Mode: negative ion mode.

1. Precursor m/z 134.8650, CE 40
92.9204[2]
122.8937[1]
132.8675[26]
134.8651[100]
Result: Likely inorganic or metal-containing ion. Confidence 0.80. tR 0.3 min.

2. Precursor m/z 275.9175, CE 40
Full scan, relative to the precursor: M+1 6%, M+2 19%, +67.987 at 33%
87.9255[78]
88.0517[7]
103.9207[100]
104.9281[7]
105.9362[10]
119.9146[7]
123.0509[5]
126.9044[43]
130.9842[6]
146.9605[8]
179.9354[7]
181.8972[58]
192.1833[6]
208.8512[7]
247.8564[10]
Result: Likely inorganic or metal-containing ion. Confidence 0.80. tR 0.2 min.

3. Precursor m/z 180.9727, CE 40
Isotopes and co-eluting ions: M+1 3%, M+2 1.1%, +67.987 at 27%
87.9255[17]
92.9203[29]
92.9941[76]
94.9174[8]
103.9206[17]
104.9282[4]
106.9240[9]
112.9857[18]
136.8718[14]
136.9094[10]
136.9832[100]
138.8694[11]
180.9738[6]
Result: Likely inorganic or metal-containing ion. Confidence 0.80. tR 0.3 min.

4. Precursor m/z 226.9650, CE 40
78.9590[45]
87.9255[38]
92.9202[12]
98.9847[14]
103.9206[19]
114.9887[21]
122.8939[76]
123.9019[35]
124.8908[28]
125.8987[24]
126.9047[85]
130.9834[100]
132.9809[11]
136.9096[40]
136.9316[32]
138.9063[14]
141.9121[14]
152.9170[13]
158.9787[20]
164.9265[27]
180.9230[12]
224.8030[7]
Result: Likely inorganic or metal-containing ion. Confidence 0.80. The spectrum may be mixed. tR 0.3 min.

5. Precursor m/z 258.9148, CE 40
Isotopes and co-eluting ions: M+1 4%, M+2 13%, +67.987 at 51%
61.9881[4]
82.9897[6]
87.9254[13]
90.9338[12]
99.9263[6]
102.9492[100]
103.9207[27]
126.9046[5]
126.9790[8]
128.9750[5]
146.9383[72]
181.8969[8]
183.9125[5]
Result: Likely inorganic or metal-containing ion. Confidence 0.80. tR 0.3 min.

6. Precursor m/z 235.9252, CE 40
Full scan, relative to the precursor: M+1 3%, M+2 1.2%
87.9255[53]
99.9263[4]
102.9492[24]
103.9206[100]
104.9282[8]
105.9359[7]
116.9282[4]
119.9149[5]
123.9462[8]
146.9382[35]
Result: Likely inorganic or metal-containing ion. Confidence 0.80. tR 0.3 min.

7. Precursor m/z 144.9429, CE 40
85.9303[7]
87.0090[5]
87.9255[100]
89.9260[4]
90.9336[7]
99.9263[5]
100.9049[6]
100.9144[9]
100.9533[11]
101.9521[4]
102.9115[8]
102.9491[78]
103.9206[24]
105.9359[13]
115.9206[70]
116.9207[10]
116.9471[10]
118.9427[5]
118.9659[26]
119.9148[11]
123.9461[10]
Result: Likely inorganic or metal-containing ion. Confidence 0.80. The spectrum may be mixed. tR 0.2 min.

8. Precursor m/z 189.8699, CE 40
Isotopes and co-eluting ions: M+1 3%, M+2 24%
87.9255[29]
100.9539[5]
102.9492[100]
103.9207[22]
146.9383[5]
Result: Likely inorganic or metal-containing ion. Confidence 0.80. tR 0.2 min.

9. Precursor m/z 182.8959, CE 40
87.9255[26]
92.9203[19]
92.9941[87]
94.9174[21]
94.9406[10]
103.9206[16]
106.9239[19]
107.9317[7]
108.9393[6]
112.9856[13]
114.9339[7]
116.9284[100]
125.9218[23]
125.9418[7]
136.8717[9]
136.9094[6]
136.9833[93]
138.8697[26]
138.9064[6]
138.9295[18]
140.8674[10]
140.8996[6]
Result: Likely inorganic or metal-containing ion. Confidence 0.80. The spectrum may be mixed. tR 0.3 min.

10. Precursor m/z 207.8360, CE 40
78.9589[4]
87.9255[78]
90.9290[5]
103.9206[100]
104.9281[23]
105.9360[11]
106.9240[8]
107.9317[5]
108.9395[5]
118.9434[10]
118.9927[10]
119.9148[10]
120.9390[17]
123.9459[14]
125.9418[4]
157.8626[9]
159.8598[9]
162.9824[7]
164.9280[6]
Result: Likely inorganic or metal-containing ion. Confidence 0.80. The spectrum may be mixed. tR 0.2 min.

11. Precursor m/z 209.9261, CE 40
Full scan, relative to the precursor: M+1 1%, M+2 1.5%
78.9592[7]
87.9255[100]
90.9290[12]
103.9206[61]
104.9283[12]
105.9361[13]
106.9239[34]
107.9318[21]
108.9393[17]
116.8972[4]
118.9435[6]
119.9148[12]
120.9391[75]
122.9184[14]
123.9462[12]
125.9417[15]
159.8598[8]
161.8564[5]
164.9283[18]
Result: Likely inorganic or metal-containing ion. Confidence 0.80. tR 0.3 min.

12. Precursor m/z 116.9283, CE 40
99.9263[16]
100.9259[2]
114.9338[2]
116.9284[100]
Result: Likely inorganic or metal-containing ion. Confidence 0.80. tR 0.3 min.

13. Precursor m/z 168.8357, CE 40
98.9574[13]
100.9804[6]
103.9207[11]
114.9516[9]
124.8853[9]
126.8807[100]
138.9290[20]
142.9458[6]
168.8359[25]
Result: Likely inorganic or metal-containing ion. Confidence 0.80. tR 0.2 min.

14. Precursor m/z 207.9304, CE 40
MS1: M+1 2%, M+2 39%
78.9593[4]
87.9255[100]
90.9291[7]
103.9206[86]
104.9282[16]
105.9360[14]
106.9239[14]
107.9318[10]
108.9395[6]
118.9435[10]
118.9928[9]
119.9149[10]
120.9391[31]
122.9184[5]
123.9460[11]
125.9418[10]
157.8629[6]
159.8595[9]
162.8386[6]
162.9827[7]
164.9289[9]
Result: Likely inorganic or metal-containing ion. Confidence 0.80. tR 0.3 min.

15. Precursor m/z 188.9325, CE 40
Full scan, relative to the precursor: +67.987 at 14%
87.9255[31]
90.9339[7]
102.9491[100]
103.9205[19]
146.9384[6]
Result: Likely inorganic or metal-containing ion. Confidence 0.80. tR 0.3 min.

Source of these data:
Source: Caenorhabditis elegans
Treatment: heat shock
Fraction: 4-4.5 min
Method: negative mode
This injection: fractionation: fraction 4-4.5 min
Data set: Heatshock response of C. elegans using IROA (II)
